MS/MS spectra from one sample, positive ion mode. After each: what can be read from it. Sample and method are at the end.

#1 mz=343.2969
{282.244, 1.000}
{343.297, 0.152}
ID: The ion is C19H39N2O3+. A better scan would help confirm this. Estimated probability 0.92. tR 232 s.
Fragment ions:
- 343.297 = C19H39N2O3+ (precursor)
- 282.244 = C17H32NO2+

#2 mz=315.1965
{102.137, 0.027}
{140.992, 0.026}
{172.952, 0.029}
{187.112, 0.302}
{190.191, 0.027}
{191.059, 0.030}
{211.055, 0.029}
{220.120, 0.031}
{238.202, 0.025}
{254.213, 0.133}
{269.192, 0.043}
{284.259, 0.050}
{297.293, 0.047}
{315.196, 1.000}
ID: The ion is C20H27O3+. A better scan would help confirm this. tR 236 s.

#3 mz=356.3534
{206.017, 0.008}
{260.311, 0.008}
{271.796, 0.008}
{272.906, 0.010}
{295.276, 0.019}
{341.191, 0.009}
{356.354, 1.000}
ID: Ion formula probably C22H46NO2+. tR 242 s.

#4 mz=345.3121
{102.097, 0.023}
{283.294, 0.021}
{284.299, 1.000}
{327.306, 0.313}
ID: Ion formula probably C19H41N2O3+. A better scan would help confirm this. Some main peaks are unassigned, so the spectrum may be mixed. tR 248 s.

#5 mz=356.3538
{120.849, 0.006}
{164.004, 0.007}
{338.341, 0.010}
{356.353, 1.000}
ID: The ion is C22H46NO2+. tR 252 s.

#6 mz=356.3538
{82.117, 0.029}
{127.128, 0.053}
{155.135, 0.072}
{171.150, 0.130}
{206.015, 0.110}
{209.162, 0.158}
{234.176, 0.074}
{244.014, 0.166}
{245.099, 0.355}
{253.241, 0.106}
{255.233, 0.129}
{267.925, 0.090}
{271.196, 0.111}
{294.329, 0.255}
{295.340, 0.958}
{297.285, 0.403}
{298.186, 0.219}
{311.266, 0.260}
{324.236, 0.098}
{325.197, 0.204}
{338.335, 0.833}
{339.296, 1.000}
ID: Ion formula probably C22H46NO2+. Some main peaks are unassigned, so the spectrum may be mixed. tR 252 s.

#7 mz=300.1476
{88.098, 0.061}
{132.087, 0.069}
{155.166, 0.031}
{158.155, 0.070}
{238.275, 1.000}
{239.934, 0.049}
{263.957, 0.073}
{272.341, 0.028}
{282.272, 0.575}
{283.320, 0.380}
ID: Ion formula probably C14H23ClN3O2+. Some main peaks are unassigned, so the spectrum may be mixed. tR 263 s.

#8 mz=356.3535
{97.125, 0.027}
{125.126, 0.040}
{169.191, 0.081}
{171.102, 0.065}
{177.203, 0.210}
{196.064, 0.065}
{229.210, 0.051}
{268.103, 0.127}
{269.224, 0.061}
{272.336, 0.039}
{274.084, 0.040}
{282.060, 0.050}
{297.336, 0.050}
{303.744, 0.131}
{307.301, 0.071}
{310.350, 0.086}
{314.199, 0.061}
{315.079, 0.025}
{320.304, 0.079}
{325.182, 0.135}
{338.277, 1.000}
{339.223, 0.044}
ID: Ion formula probably C22H46NO2+. A better scan would help confirm this. Some main peaks are unassigned, so the spectrum may be mixed. tR 268 s.

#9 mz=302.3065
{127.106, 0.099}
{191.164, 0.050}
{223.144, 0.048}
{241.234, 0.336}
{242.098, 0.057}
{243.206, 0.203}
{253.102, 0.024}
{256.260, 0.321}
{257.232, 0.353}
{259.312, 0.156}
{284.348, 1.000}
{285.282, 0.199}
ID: Ion formula probably C18H40NO2+. Some main peaks are unassigned, so the spectrum may be mixed. tR 276 s.

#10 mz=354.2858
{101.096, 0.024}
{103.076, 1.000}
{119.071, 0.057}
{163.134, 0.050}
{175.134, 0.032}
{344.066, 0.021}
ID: Ion formula probably C17H40NO6+. Likely class: Organooxygen compounds. Estimated probability 0.68. tR 287 s.
Fragment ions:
- 163.134 = C8H19O3+
- 119.071 = C5H11O3+
- 103.076 = C5H11O2+
Possible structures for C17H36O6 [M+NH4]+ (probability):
- CCCCOCCOCCOCOCCOCCOCCCC: 0.50
- something else: 0.50

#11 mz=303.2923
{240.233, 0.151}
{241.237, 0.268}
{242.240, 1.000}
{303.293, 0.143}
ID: Ion formula probably C17H37N2O2+. The selected precursor is its M+2 isotope peak. tR 291 s.

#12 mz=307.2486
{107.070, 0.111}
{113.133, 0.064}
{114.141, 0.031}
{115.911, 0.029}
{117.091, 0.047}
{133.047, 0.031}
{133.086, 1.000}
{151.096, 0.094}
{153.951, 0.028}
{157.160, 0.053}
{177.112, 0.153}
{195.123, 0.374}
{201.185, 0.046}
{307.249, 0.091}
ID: [M+H]+ of C16H34O5, probably CCCCCCCCOCCOCCOCCOCCO. Estimated probability 0.82. tR 296 s.
Fragment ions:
- 307.249 = C16H35O5+ (precursor)
- 201.185 = C12H25O2+ (*CCOCCOCCCCCCCC)
- 195.123 = C8H19O5+ (*OCCOCCOCCOCCO)
- 177.112 = C8H17O4+ (*CCOCCOCCOCCO)
- 151.096 = C6H15O4+ (*OCCOCCOCCO)
- 133.086 = C6H13O3+ (*CCOCCOCCO)
- 117.091 = C6H13O2+
- 113.133 = C8H17+ (*CCCCCCCC)
- 107.070 = C4H11O3+ (*OCCOCCO)
Possible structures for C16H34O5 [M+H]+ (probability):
- CCCCCCCCOCCOCCOCCOCCO: 0.82
- something else: 0.18

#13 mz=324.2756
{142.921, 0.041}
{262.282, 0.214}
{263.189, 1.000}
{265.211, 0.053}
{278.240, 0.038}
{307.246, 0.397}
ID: Ion formula probably C16H38NO5+. This ion alone may not settle the call. Some main peaks are unassigned, so the spectrum may be mixed. tR 297 s.

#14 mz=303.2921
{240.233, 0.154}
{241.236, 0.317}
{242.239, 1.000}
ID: Ion formula probably C17H37N2O2+. The selected precursor is its M+2 isotope peak. tR 300 s.

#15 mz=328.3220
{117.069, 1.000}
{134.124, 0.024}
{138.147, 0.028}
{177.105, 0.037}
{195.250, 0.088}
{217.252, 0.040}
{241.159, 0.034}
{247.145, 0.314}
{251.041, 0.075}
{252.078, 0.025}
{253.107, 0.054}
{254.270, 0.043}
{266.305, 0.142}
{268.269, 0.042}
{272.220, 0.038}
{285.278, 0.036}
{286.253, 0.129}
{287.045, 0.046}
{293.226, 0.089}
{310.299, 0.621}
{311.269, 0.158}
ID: Ion formula probably C20H42NO2+. Some main peaks are unassigned, so the spectrum may be mixed. tR 327 s.

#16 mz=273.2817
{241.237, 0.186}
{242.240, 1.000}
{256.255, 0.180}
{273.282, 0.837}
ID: Ion formula probably C16H35N2O+. The selected precursor is its M+2 isotope peak. tR 343 s.

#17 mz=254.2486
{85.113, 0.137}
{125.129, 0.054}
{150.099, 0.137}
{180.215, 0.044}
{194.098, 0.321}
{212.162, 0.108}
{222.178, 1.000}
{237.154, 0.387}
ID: The ion is C16H32NO+. A better scan would help confirm this. Some main peaks are unassigned, so the spectrum may be mixed. tR 352 s.

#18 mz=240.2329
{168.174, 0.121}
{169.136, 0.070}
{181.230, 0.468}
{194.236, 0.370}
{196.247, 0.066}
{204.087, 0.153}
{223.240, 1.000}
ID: Ion formula probably C15H30NO+. A better scan would help confirm this. Some main peaks are unassigned, so the spectrum may be mixed. tR 366 s.

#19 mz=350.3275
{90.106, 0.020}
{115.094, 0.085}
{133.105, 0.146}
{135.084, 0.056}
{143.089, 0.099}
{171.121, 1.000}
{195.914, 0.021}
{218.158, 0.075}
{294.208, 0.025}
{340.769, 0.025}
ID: Ion formula probably C19H44NO4+. This spectrum alone may not be enough to confirm it. Some main peaks are unassigned, so the spectrum may be mixed. tR 370 s.

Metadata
Source: Homo sapiens
Instrument: LTQ Orbitrap Velos
This injection: strain: HEK293T; treatment: viral protein orf6 plasmid; time: 48 h; material: cells
Data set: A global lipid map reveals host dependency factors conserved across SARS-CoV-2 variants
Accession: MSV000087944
